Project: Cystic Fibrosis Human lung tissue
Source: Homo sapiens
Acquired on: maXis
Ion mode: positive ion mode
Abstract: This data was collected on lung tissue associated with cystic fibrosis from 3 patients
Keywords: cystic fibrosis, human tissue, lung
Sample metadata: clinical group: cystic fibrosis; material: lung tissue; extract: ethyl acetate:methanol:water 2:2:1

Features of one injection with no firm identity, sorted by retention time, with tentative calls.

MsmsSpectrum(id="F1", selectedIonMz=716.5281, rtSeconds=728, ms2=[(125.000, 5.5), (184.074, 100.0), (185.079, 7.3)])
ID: Ion C39H75NO8P+, likely [M+H]+ of C39H74NO8P; structure open. A better scan would help confirm this.

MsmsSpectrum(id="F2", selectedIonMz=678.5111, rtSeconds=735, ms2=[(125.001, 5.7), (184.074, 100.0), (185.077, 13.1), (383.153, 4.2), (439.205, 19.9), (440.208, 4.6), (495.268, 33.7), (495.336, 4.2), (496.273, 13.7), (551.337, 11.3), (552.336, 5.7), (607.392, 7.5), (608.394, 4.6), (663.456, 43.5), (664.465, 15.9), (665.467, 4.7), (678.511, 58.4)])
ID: Probably PC 28:0, C36H72NO8P, as [M+H]+.

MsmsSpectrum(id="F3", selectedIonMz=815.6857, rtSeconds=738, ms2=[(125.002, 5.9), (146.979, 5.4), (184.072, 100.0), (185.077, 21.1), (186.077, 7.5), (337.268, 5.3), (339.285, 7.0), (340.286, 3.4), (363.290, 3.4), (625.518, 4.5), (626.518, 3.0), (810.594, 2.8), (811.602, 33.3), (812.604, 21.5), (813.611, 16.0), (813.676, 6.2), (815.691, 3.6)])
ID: Tentatively the lipid SM 42:2;O2 (C47H93N2O6P, [M+H]+). The selected precursor is its M+2 isotope peak.

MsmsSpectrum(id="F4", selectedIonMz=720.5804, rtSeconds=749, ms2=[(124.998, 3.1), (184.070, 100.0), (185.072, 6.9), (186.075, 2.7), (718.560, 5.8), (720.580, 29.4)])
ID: Tentative composition C40H83NO7P+. A better scan would help confirm this.

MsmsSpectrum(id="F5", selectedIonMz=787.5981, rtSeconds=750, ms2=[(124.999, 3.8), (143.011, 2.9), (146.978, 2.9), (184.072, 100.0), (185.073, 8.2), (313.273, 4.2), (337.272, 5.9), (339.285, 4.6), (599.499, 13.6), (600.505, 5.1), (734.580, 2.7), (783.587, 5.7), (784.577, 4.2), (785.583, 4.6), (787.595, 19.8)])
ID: Tentative composition C44H85NO8P+. The selected precursor is its M+1 isotope peak.

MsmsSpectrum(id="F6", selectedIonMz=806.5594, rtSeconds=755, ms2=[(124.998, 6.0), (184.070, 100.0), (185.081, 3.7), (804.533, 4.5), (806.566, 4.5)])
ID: Tentative composition C46H81NO8P+. A better scan would help confirm this.

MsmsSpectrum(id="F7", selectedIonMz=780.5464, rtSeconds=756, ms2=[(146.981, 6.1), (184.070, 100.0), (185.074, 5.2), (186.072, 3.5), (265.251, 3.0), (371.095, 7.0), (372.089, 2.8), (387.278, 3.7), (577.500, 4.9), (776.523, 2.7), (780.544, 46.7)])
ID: Tentative composition C44H79NO8P+. A better scan would help confirm this.

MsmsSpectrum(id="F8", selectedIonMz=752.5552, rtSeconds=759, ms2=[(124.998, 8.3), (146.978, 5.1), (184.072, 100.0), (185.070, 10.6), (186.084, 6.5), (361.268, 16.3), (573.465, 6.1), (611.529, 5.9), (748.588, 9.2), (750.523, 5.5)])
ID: Tentative composition C43H79NO7P+. Class: Glycerophospholipids. A better scan would help confirm this.

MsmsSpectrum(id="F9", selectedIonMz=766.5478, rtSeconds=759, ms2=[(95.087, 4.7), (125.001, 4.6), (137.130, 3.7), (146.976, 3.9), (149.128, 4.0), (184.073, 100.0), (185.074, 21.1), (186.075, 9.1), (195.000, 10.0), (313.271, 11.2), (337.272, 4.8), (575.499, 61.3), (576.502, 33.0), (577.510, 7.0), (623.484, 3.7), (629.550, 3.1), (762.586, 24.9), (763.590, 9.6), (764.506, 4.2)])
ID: Tentative composition C40H81NO10P+. A better scan would help confirm this.

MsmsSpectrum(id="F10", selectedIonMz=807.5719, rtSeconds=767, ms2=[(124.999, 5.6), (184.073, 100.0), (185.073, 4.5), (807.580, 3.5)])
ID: Probably PC 38:6, C46H80NO8P, as [M+H]+. The selected precursor is its M+1 isotope peak.

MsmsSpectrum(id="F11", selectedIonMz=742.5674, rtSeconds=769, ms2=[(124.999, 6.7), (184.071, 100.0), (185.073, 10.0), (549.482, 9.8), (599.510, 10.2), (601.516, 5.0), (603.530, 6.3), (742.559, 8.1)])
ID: Tentative composition C42H81NO7P+. A better scan would help confirm this.

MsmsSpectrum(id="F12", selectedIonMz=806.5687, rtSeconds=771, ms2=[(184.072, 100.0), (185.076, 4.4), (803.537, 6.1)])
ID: Ion C46H81NO8P+, likely [M+H]+ of C46H80NO8P; structure open. Class: Glycerophospholipids.

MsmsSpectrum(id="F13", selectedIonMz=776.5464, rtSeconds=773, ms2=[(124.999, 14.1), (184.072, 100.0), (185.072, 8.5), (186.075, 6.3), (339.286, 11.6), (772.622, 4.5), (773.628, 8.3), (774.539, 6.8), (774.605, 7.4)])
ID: Tentative composition C41H79NO10P+.

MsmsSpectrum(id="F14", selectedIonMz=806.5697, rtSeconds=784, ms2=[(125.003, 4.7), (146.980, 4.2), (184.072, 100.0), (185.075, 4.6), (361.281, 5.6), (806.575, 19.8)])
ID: Probably PC 38:6, C46H80NO8P, as [M+H]+.

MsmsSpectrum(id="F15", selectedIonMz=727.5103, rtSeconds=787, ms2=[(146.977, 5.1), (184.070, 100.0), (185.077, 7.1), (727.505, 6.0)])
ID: Tentative composition C40H73NO8P+. The selected precursor is its M+1 isotope peak.

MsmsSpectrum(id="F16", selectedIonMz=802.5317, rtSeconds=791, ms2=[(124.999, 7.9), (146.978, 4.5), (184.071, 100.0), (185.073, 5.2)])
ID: Tentative composition C46H77NO8P+. A better scan would help confirm this.
